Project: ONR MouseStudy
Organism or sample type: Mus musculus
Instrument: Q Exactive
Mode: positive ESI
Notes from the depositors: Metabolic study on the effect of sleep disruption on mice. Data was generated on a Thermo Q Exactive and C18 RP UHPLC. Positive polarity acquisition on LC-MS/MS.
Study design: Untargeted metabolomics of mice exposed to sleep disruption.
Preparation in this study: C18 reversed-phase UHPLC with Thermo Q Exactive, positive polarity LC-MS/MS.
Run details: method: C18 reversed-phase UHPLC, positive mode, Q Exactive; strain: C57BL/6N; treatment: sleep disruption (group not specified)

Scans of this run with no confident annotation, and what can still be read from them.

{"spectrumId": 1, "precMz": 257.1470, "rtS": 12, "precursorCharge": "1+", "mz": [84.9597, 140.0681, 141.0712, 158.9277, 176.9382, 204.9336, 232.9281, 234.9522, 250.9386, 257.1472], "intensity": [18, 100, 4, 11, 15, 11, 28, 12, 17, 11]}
Composition C10H22N2NaO4+; not identified further.

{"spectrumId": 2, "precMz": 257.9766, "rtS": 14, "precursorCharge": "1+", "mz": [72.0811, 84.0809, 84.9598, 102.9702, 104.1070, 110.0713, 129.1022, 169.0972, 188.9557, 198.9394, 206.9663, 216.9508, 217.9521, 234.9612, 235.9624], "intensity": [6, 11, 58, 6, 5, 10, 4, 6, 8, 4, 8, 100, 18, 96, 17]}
Likely inorganic or metal-containing ion.

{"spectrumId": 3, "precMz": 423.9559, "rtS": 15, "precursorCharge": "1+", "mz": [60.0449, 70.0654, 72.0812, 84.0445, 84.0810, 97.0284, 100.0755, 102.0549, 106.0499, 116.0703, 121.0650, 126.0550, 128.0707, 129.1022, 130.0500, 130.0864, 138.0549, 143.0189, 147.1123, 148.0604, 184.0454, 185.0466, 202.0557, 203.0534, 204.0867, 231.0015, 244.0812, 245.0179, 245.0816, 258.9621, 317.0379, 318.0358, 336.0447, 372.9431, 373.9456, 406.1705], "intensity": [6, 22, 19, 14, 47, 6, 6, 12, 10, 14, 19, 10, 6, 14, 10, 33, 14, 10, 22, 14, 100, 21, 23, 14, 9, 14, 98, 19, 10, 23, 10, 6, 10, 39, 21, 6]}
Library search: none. Formula: undetermined. Small ions: 147.1123 C6H15N2O2+, 130.0500 C5H8NO3+, 121.0650 C8H9O+, 116.0703 C5H10NO2+, 106.0499 C3H8NO3+, 102.0549 C4H8NO2+, 84.0810 C5H10N+, 84.0445 C4H6NO+, 72.0812 C4H10N+, 70.0654 C4H8N+, 60.0449 C2H6NO+. Often a marker: 84.0810 (lysine or pipecolate immonium), 70.0654 (proline immonium); isomers are possible.

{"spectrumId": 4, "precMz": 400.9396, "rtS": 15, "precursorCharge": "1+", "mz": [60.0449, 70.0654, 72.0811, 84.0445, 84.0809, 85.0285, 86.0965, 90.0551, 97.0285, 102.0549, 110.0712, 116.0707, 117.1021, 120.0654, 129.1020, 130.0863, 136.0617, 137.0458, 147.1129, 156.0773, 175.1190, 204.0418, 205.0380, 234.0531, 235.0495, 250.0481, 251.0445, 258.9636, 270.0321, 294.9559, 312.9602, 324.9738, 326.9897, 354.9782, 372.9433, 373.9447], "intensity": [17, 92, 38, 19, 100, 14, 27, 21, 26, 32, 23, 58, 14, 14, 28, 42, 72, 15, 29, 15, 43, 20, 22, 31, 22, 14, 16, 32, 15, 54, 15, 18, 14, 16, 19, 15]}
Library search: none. Formula: undetermined. Precursor loses CO to 372.9433. Small ions: 120.0654 C4H10NO3+, 117.1021 C5H13N2O+, 116.0707 C5H10NO2+, 102.0549 C4H8NO2+, 90.0551 C3H8NO2+, 86.0965 C5H12N+, 85.0285 C4H5O2+, 84.0809 C5H10N+, 84.0445 C4H6NO+, 72.0811 C4H10N+, 70.0654 C4H8N+, 60.0449 C2H6NO+. Often a marker: 86.0965 (leucine or isoleucine immonium), 84.0809 (lysine or pipecolate immonium), 84.0445 (glutamate or glutamine fragment); isomers are possible.

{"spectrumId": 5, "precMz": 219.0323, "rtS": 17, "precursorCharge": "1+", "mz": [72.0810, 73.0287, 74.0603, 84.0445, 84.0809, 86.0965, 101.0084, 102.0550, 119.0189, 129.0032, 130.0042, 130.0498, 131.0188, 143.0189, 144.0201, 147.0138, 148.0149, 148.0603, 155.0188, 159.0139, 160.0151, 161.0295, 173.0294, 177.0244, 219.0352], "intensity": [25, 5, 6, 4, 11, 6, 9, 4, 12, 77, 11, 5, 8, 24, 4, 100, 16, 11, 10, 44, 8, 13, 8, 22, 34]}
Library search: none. Formula: undetermined.

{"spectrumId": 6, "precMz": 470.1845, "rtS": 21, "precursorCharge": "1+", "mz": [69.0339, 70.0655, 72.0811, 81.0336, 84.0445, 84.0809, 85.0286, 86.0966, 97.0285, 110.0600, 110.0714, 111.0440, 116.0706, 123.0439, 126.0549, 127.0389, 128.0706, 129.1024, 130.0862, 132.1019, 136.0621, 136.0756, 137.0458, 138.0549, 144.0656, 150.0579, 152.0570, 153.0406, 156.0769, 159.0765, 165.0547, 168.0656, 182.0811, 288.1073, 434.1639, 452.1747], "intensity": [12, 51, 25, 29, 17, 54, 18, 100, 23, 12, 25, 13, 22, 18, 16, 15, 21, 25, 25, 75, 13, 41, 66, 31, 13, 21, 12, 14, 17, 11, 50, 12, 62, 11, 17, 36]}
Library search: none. Candidate ion formulas, none certain: C23H28N5O4S+ (100% of fragment height). Precursor loses H2O to 452.1747, 2 H2O to 434.1639. Small ions: 144.0656 C6H10NO3+, 129.1024 C6H13N2O+, 116.0706 C5H10NO2+, 86.0966 C5H12N+, 85.0286 C4H5O2+, 84.0809 C5H10N+, 84.0445 C4H6NO+, 72.0811 C4H10N+, 70.0655 C4H8N+, 69.0339 C4H5O+. Often a marker: 84.0809 (lysine or pipecolate immonium), 84.0445 (glutamate or glutamine fragment), 70.0655 (proline immonium); isomers are possible.

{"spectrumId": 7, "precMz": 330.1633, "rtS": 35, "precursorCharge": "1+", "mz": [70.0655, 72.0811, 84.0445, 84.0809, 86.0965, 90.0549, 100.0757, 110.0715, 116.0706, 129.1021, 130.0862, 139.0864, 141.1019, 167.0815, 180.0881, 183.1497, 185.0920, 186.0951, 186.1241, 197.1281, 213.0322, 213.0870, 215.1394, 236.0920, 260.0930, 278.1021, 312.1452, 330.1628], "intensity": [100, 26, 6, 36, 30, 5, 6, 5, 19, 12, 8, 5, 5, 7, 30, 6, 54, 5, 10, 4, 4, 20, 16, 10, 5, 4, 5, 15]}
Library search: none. Formula: undetermined. Small ions: 116.0706 C5H10NO2+, 86.0965 C5H12N+, 84.0809 C5H10N+, 84.0445 C4H6NO+, 72.0811 C4H10N+, 70.0655 C4H8N+. Often a marker: 86.0965 (leucine or isoleucine immonium), 84.0809 (lysine or pipecolate immonium), 70.0655 (proline immonium); isomers are possible.

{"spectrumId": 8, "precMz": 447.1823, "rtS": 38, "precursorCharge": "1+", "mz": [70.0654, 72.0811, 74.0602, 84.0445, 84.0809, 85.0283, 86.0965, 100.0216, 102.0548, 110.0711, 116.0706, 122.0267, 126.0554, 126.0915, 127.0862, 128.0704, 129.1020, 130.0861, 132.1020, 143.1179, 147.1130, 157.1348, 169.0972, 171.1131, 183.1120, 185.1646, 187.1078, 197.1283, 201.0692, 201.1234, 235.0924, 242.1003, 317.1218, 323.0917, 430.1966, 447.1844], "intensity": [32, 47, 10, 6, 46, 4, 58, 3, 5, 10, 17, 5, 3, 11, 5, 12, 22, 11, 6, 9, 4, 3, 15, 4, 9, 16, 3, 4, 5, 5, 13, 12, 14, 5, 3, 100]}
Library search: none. Candidate ion formulas, none certain: C15H31N2O13+ (96% of fragment height). Small ions: 126.0554 C6H8NO2+, 116.0706 C5H10NO2+, 102.0548 C4H8NO2+, 86.0965 C5H12N+, 85.0283 C4H5O2+, 84.0809 C5H10N+, 84.0445 C4H6NO+, 74.0602 C3H8NO+, 72.0811 C4H10N+, 70.0654 C4H8N+. Often a marker: 86.0965 (leucine or isoleucine immonium), 84.0809 (lysine or pipecolate immonium), 70.0654 (proline immonium); isomers are possible.

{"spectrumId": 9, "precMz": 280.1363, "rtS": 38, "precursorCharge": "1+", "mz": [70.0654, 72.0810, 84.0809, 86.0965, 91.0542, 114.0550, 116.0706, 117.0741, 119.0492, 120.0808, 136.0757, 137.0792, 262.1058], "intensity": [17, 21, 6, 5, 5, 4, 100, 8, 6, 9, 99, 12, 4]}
Tentatively tyrosyl-proline, NC(Cc1ccc(O)cc1)C(=O)N1CCCC1C(=O)O or a related isomer (C14H18N2O4, [M+H]+). The selected precursor is its M+1 isotope peak.

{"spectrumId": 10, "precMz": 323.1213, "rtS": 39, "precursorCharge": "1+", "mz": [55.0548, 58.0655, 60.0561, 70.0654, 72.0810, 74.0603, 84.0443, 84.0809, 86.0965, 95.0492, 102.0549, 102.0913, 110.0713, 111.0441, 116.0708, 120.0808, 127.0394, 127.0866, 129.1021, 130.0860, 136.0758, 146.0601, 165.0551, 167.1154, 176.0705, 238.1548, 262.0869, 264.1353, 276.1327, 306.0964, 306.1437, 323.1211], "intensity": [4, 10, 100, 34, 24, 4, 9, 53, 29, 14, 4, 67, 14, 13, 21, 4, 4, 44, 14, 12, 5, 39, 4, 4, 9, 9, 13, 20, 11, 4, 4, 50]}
Ion formula probably C13H20N2NaO6+. Another ion of the same compound would help confirm this.
Peaks:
  55.0548 C4H7+
  58.0655 C3H8N+
  70.0654 C4H8N+
  72.0810 C4H10N+
  74.0603 C3H8NO+
  84.0443 C4H6NO+
  84.0809 C5H10N+
  86.0965 C5H12N+
  95.0492 C6H7O+
  102.0549 C4H8NO2+
  102.0913 C5H12NO+
  111.0441 C6H7O2+
  116.0708 C5H10NO2+
  120.0808 C8H10N+
  127.0394 C6H7O3+
  127.0866 C6H11N2O+
  129.1021 C6H13N2O+
  130.0860 C6H12NO2+
  136.0758 C8H10NO+
  146.0601 C9H8NO+
  165.0551 C9H9O3+
  167.1154 C7H16N2NaO+
  176.0705 C10H10NO2+
  306.0964 C13H17NNaO6+
  323.1211 precursor

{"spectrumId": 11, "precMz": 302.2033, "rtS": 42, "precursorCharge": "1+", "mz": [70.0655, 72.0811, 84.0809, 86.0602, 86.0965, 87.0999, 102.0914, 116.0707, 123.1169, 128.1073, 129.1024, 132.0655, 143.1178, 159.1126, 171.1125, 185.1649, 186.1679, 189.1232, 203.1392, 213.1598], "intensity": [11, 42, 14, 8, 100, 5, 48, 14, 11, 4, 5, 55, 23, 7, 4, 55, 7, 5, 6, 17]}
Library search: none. Formula: undetermined. Small ions: 86.0965 C5H12N+, 86.0602 C4H8NO+, 84.0809 C5H10N+, 72.0811 C4H10N+, 70.0655 C4H8N+. Often a marker: 86.0965 (leucine or isoleucine immonium); isomers are possible.

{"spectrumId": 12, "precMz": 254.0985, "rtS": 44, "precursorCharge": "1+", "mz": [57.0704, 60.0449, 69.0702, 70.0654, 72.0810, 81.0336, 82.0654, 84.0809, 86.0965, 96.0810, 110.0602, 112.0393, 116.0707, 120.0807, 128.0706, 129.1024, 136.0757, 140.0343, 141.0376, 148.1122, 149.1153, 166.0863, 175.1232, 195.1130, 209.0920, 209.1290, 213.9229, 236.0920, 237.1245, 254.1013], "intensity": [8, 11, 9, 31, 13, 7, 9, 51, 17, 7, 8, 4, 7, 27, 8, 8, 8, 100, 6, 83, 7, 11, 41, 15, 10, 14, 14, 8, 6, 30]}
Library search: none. Formula: undetermined. Small ions: 116.0707 C5H10NO2+, 96.0810 C6H10N+, 86.0965 C5H12N+, 84.0809 C5H10N+, 82.0654 C5H8N+, 72.0810 C4H10N+, 70.0654 C4H8N+, 69.0702 C5H9+, 60.0449 C2H6NO+, 57.0704 C4H9+. Often a marker: 86.0965 (leucine or isoleucine immonium), 84.0809 (lysine or pipecolate immonium), 70.0654 (proline immonium); isomers are possible.

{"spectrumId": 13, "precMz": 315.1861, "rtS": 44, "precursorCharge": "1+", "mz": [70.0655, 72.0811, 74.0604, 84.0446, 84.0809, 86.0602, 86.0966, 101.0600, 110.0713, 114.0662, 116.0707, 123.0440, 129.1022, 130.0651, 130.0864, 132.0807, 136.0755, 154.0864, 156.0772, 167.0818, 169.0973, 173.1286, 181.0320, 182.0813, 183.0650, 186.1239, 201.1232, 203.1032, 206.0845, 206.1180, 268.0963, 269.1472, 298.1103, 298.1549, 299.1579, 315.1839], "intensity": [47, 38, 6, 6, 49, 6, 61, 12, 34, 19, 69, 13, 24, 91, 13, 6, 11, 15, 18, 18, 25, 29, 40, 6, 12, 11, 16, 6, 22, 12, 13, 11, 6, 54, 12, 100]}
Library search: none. Formula: undetermined. Small ions: 132.0807 C9H10N+, 130.0651 C9H8N+, 116.0707 C5H10NO2+, 101.0600 C5H9O2+, 86.0966 C5H12N+, 86.0602 C4H8NO+, 84.0809 C5H10N+, 84.0446 C4H6NO+, 74.0604 C3H8NO+, 72.0811 C4H10N+, 70.0655 C4H8N+. Often a marker: 130.0651 (indole methylene), 86.0966 (leucine or isoleucine immonium), 84.0809 (lysine or pipecolate immonium); isomers are possible.

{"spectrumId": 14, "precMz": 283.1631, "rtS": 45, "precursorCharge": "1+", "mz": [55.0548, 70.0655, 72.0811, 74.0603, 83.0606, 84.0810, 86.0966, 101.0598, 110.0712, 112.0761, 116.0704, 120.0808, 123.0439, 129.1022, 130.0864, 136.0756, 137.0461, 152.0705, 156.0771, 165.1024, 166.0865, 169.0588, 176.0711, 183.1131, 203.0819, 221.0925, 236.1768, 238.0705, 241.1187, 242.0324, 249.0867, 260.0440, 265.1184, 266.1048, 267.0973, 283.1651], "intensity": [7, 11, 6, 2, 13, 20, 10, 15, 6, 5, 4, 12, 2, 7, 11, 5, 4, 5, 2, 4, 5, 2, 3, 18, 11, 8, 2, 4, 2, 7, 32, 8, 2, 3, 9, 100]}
Ion formula probably C14H23N2O4+. This scan alone may not settle the call.
Peaks:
  55.0548 C4H7+
  70.0655 C4H8N+
  72.0811 C4H10N+
  74.0603 C3H8NO+
  83.0606 C4H7N2+
  84.0810 C5H10N+
  86.0966 C5H12N+
  101.0598 C5H9O2+
  112.0761 C6H10NO+
  116.0704 C5H10NO2+
  120.0808 C8H10N+
  123.0439 C7H7O2+
  129.1022 C6H13N2O+
  130.0864 C6H12NO2+
  136.0756 C8H10NO+
  152.0705 C8H10NO2+
  165.1024 C9H13N2O+
  166.0865 C9H12NO2+
  183.1131 C9H15N2O2+
  203.0819 C11H11N2O2+
  221.0925 C11H13N2O3+
  241.1187 C11H17N2O4+
  283.1651 precursor

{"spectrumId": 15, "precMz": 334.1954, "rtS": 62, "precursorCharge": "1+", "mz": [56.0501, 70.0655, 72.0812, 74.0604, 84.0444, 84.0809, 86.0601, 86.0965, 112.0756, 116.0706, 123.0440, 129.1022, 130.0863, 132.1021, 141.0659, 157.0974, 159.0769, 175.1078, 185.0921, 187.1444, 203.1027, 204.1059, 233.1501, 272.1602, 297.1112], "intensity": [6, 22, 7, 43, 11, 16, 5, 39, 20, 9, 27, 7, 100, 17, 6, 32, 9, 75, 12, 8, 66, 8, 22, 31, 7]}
Tentatively Thr-Thr-Leu, CC(C)CC(NC(=O)C(NC(=O)C(N)C(C)O)C(C)O)C(=O)O or a related isomer (C14H27N3O6, [M+H]+).
Peaks:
  56.0501 C3H6N+
  70.0655 C4H8N+
  72.0812 C4H10N+
  74.0604 C3H8NO+
  84.0444 C4H6NO+
  84.0809 C5H10N+
  86.0601 C4H8NO+
  86.0965 C5H12N+
  112.0756 C6H10NO+
  116.0706 C5H10NO2+
  123.0440 C7H7O2+
  129.1022 C6H13N2O+
  130.0863 C6H12NO2+
  132.1021 C6H14NO2+
  141.0659 C6H9N2O2+
  157.0974 C7H13N2O2+
  159.0769 C6H11N2O3+
  175.1078 C7H15N2O3+
  185.0921 C8H13N2O3+
  187.1444 C9H19N2O2+
  203.1027 C8H15N2O4+
  233.1501 C10H21N2O4+
  272.1602 C12H22N3O4+
Possible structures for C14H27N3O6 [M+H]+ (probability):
  Thr-Thr-Leu, CC(C)CC(NC(=O)C(NC(=O)C(N)C(C)O)C(C)O)C(=O)O, p=0.15
  Thr-Thr-Ile, CCC(C)C(NC(=O)C(NC(=O)C(N)C(C)O)C(C)O)C(=O)O, p=0.11
  something else, p=0.74

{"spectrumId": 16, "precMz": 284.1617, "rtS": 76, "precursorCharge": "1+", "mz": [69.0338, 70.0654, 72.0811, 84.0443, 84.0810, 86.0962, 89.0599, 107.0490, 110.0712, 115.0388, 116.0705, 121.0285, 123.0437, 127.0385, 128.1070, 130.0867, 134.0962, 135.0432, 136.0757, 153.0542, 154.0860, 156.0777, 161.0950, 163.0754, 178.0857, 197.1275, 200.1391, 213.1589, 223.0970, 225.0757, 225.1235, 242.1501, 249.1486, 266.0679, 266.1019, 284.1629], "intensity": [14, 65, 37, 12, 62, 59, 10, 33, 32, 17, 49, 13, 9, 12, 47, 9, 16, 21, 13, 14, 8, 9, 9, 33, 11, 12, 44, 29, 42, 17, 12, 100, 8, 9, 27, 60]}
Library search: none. Candidate ion formulas, none certain: C11H27NO5P+ (81% of fragment height). Small ions: 134.0962 C9H12N+, 130.0867 C6H12NO2+, 116.0705 C5H10NO2+, 115.0388 C5H7O3+, 89.0599 C4H9O2+, 86.0962 C5H12N+, 84.0810 C5H10N+, 84.0443 C4H6NO+, 72.0811 C4H10N+, 70.0654 C4H8N+, 69.0338 C4H5O+. Often a marker: 86.0962 (leucine or isoleucine immonium), 84.0810 (lysine or pipecolate immonium), 70.0654 (proline immonium); isomers are possible.
